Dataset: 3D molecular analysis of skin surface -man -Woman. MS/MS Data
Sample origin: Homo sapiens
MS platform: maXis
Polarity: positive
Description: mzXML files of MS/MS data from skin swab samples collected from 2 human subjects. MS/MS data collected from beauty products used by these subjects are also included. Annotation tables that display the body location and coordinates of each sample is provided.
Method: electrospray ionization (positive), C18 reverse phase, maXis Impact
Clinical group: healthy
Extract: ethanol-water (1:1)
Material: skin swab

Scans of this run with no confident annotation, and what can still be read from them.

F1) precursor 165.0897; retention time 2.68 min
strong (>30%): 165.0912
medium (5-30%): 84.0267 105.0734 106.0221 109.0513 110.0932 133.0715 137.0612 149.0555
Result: Best ion formula, uncertain: C10H13O2+. Some main peaks are unassigned, so the spectrum may be mixed.

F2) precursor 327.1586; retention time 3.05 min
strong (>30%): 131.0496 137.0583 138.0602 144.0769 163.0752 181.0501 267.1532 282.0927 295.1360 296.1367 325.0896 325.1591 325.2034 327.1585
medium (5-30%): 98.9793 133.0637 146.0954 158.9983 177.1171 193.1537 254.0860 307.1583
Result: Best ion formula, uncertain: C20H23O4+. Another ion of the same compound would help confirm this. Some main peaks are unassigned, so the spectrum may be mixed.

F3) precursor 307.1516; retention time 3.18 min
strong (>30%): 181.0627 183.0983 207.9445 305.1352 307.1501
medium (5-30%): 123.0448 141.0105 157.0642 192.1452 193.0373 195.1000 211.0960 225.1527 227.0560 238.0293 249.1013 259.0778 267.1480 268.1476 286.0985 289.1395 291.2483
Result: Best ion formula, uncertain: C15H24NaO5+. Some main peaks are unassigned, so the spectrum may be mixed.

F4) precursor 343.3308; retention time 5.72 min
strong (>30%): 282.2778 [C18H36NO+ (loss of C2H7NO)] 343.3304 [C20H43N2O2+ precursor]
medium (5-30%): 78.0670 126.0900 [C7H12NO+] 149.0895 184.1041 225.1467 231.0347 237.9003 239.0374 249.2835 255.2363 259.7830 282.1568 283.2842 284.2702 300.1734 302.1559 303.1634 325.1933 326.3031 [C20H40NO2+ (loss of NH3)] 327.3214
Result: Best ion formula, uncertain: C20H43N2O2+.
